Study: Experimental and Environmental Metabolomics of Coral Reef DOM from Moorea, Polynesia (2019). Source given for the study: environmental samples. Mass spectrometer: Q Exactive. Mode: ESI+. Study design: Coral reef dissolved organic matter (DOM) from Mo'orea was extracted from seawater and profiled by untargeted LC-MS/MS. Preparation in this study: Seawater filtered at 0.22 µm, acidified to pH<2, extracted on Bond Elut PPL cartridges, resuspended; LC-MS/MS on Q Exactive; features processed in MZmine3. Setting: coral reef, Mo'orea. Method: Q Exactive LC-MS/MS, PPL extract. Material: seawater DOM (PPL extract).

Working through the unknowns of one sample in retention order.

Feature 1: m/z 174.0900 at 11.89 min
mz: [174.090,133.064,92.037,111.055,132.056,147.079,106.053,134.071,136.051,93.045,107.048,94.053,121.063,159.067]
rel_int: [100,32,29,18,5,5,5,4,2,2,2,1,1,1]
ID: Losses from the precursor: HCN to 147.079. Fragments with one fitting formula: 134.071 C7H8N3+, 132.056 C7H6N3+.

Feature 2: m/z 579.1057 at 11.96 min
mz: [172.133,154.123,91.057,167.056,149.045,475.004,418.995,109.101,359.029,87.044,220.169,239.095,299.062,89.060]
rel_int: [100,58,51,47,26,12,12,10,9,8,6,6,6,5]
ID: Likely siloxane background ion. A better scan would help confirm this.

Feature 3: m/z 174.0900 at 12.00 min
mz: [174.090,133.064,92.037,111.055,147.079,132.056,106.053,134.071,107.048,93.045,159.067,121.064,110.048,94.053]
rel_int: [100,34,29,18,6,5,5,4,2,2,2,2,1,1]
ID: Losses from the precursor: HCN to 147.079. Fragments with one fitting formula: 134.071 C7H8N3+, 132.056 C7H6N3+.

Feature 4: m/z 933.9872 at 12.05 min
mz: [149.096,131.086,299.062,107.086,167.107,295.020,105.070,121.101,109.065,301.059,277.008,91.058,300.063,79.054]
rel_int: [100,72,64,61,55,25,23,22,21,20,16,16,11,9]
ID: Fragments with one fitting formula: 167.107 C10H15O2+, 149.096 C10H13O+, 131.086 C10H11+, 121.101 C9H13+, 109.065 C7H9O+, 107.086 C8H11+, 105.070 C8H9+, 79.054 C6H7+.

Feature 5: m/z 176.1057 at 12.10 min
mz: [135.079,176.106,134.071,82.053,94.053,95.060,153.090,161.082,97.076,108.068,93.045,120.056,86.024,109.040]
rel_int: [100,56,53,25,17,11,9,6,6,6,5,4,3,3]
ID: Fragments with one fitting formula: 161.082 C8H9N4+, 134.071 C7H8N3+.

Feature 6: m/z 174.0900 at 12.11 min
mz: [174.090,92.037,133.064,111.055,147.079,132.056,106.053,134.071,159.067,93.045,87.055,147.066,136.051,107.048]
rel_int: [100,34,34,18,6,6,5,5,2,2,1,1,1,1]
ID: Losses from the precursor: HCN to 147.079. Fragments with one fitting formula: 159.067 C8H7N4+, 134.071 C7H8N3+, 132.056 C7H6N3+.

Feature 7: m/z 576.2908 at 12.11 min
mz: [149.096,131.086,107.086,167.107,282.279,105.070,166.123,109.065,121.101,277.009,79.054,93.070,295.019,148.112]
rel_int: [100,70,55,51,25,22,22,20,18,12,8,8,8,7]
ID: Tentative formulas, best first: C25H48NNaO10P+, score 0.09. Fragments with one fitting formula: 167.107 C10H15O2+, 166.123 C10H16NO+, 149.096 C10H13O+, 148.112 C10H14N+, 131.086 C10H11+, 121.101 C9H13+, 109.065 C7H9O+, 107.086 C8H11+, 105.070 C8H9+, 93.070 C7H9+, 79.054 C6H7+.

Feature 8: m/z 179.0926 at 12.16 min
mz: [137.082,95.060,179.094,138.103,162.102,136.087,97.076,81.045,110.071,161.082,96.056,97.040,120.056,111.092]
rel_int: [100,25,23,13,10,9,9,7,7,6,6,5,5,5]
annotation: ["C6H9N4+ (loss of C2H2O)","C5H7N2+ (loss of C3H4N2O)","precursor",null,null,"C7H10N3+ (loss of HNCO)","C5H9N2+ (loss of C3H2N2O)","C4H5N2+ (loss of C4H6N2O)","C5H8N3+ (loss of C3H3NO)","C8H9N4+ (loss of H2O)","C4H6N3+ (loss of C4H5NO)","C4H5N2O+ (loss of C4H6N2)","C6H6N3+ (loss of C2H5NO)","C6H11N2+ (loss of C2N2O)"]
ID: Ion C8H11N4O+, likely [M+H]+ of C8H10N4O; structure open.

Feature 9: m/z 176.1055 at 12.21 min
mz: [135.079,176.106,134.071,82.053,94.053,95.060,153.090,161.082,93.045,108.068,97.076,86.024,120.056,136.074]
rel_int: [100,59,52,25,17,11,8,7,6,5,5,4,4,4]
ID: Fragments with one fitting formula: 161.082 C8H9N4+, 134.071 C7H8N3+.

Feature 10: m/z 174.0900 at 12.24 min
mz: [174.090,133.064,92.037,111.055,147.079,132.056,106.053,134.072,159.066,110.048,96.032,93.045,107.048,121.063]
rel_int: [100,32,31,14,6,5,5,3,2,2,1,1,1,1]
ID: Losses from the precursor: HCN to 147.079. Fragments with one fitting formula: 159.066 C8H7N4+, 134.072 C7H8N3+, 132.056 C7H6N3+.

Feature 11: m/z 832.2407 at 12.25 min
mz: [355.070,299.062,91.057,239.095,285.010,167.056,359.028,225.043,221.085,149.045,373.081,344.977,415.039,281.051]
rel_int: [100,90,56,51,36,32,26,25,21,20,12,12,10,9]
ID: Likely siloxane background ion.

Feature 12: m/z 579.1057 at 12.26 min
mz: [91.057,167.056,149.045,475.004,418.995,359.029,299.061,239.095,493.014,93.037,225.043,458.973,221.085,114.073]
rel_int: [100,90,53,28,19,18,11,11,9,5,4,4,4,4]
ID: Likely siloxane background ion.

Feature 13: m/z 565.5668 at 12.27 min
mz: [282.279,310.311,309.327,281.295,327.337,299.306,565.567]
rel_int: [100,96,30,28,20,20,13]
annotation: ["C18H36NO+","C20H40NO+","C20H41N2+","C18H37N2+","C20H43N2O+","C18H39N2O+","precursor"]
ID: [M+H]+ of C36H72N2O2; probably N-[2-(hexadecanoylamino)ethyl]octadecanamide, CCCCCCCCCCCCCCCCCC(=O)NCCNC(=O)CCCCCCCCCCCCCCC or a near isomer. Likely class: Fatty Acyls.
Possible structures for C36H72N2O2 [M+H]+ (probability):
  N-[2-(hexadecanoylamino)ethyl]octadecanamide, CCCCCCCCCCCCCCCCCC(=O)NCCNC(=O)CCCCCCCCCCCCCCC: 0.73
  something else: 0.27

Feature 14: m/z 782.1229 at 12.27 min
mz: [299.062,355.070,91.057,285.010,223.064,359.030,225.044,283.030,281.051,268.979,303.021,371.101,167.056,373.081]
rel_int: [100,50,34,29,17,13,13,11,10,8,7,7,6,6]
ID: Likely siloxane background ion.

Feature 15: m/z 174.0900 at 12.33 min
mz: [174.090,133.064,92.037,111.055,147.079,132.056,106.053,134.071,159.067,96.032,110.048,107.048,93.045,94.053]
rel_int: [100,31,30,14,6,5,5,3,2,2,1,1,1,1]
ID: Losses from the precursor: HCN to 147.079. Fragments with one fitting formula: 159.067 C8H7N4+, 134.071 C7H8N3+, 132.056 C7H6N3+.

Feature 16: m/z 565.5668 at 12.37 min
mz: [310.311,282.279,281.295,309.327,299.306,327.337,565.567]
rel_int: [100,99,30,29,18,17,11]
annotation: ["C20H40NO+","C18H36NO+","C18H37N2+","C20H41N2+","C18H39N2O+","C20H43N2O+","precursor"]
ID: [M+H]+ of C36H72N2O2; probably N-[2-(hexadecanoylamino)ethyl]octadecanamide, CCCCCCCCCCCCCCCCCC(=O)NCCNC(=O)CCCCCCCCCCCCCCC or a near isomer. Likely class: Fatty Acyls.
Possible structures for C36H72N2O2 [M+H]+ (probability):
  N-[2-(hexadecanoylamino)ethyl]octadecanamide, CCCCCCCCCCCCCCCCCC(=O)NCCNC(=O)CCCCCCCCCCCCCCC: 0.73
  something else: 0.27

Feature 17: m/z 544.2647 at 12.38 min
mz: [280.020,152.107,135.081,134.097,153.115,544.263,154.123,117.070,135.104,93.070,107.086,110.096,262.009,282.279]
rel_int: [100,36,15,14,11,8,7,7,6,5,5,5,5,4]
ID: Fragments with one fitting formula: 154.123 C9H16NO+, 152.107 C9H14NO+, 135.081 C9H11O+, 134.097 C9H12N+, 117.070 C9H9+, 110.096 C7H12N+, 107.086 C8H11+, 93.070 C7H9+.

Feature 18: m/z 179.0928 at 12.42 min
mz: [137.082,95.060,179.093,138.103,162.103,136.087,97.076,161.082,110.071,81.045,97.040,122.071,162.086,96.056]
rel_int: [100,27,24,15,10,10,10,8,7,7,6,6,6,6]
annotation: ["C6H9N4+ (loss of C2H2O)","C5H7N2+ (loss of C3H4N2O)","precursor",null,null,"C7H10N3+ (loss of HNCO)","C5H9N2+ (loss of C3H2N2O)","C8H9N4+ (loss of H2O)","C5H8N3+ (loss of C3H3NO)","C4H5N2+ (loss of C4H6N2O)","C4H5N2O+ (loss of C4H6N2)","C6H8N3+ (loss of C2H3NO)",null,"C4H6N3+ (loss of C4H5NO)"]
ID: Ion C8H11N4O+, likely [M+H]+ of C8H10N4O; structure open.

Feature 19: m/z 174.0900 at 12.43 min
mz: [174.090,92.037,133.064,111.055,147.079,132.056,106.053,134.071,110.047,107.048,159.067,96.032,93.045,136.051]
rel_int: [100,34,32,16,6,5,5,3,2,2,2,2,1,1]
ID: Losses from the precursor: HCN to 147.079. Fragments with one fitting formula: 134.071 C7H8N3+, 132.056 C7H6N3+.

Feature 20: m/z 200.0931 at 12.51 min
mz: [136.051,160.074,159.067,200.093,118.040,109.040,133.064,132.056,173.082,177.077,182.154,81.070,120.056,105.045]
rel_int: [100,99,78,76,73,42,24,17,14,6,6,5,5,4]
annotation: [null,"C8H8N4+•","C8H7N4+ (loss of C2H3N)","precursor","C6H4N3+ (loss of C4H6N2)",null,"C7H7N3+•","C7H6N3+ (loss of C3H4N2)","C9H9N4+ (loss of HCN)",null,null,null,"C6H6N3+ (loss of C4H4N2)","C6H5N2+ (loss of C4H5N3)"]
ID: Ion formula C10H10N5+; adduct and structure open.

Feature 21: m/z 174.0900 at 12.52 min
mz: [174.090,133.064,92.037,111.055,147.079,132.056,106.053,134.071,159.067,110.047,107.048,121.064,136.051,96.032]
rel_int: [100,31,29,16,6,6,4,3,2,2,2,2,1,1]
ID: Losses from the precursor: HCN to 147.079. Fragments with one fitting formula: 159.067 C8H7N4+, 134.071 C7H8N3+, 132.056 C7H6N3+.

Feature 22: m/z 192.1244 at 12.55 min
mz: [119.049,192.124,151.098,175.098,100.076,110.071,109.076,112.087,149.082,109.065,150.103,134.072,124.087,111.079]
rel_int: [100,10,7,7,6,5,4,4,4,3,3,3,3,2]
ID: Ion formula probably C9H14N5+.

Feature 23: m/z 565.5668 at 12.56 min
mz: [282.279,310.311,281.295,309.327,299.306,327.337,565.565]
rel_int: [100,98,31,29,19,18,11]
annotation: ["C18H36NO+","C20H40NO+","C18H37N2+","C20H41N2+","C18H39N2O+","C20H43N2O+","precursor"]
ID: [M+H]+ of C36H72N2O2; probably N-[2-(hexadecanoylamino)ethyl]octadecanamide, CCCCCCCCCCCCCCCCCC(=O)NCCNC(=O)CCCCCCCCCCCCCCC or a near isomer. Likely class: Fatty Acyls.
Possible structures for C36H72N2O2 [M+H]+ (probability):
  N-[2-(hexadecanoylamino)ethyl]octadecanamide, CCCCCCCCCCCCCCCCCC(=O)NCCNC(=O)CCCCCCCCCCCCCCC: 0.73
  something else: 0.27

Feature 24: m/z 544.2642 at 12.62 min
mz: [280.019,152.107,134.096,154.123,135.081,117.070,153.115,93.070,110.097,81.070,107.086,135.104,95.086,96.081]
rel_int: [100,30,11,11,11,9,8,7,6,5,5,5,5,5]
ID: Fragments with one fitting formula: 154.123 C9H16NO+, 152.107 C9H14NO+, 135.081 C9H11O+, 134.096 C9H12N+, 117.070 C9H9+, 110.097 C7H12N+, 107.086 C8H11+, 93.070 C7H9+, 81.070 C6H9+.

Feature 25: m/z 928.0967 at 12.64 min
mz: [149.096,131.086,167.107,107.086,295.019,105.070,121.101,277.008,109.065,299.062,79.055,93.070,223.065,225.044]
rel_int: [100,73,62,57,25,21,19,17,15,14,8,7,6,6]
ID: Fragments with one fitting formula: 167.107 C10H15O2+, 149.096 C10H13O+, 131.086 C10H11+, 121.101 C9H13+, 109.065 C7H9O+, 107.086 C8H11+, 105.070 C8H9+, 93.070 C7H9+, 79.055 C6H7+.

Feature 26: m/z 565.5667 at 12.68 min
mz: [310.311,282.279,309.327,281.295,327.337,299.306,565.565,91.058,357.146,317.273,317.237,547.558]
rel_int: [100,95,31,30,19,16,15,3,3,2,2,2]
annotation: ["C20H40NO+","C18H36NO+","C20H41N2+","C18H37N2+","C20H43N2O+","C18H39N2O+","precursor",null,null,null,null,null]
ID: [M+H]+ of C36H72N2O2; probably N-[2-(hexadecanoylamino)ethyl]octadecanamide, CCCCCCCCCCCCCCCCCC(=O)NCCNC(=O)CCCCCCCCCCCCCCC or a near isomer. Likely class: Fatty Acyls.
Possible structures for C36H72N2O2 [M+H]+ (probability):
  N-[2-(hexadecanoylamino)ethyl]octadecanamide, CCCCCCCCCCCCCCCCCC(=O)NCCNC(=O)CCCCCCCCCCCCCCC: 0.73
  something else: 0.27

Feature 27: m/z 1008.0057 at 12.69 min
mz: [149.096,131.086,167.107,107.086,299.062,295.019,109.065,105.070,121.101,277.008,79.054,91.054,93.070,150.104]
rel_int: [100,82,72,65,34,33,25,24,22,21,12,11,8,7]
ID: Fragments with one fitting formula: 167.107 C10H15O2+, 149.096 C10H13O+, 131.086 C10H11+, 121.101 C9H13+, 109.065 C7H9O+, 107.086 C8H11+, 105.070 C8H9+, 93.070 C7H9+, 91.054 C7H7+, 79.054 C6H7+.

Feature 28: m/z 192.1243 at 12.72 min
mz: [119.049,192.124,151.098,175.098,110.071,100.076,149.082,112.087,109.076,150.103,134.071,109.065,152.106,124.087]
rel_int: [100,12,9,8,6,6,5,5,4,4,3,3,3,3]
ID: Ion formula probably C9H14N5+.

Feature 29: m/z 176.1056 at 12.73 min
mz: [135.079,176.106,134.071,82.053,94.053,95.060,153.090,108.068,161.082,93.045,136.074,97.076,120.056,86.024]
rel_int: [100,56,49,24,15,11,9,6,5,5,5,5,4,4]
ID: Fragments with one fitting formula: 161.082 C8H9N4+, 134.071 C7H8N3+.
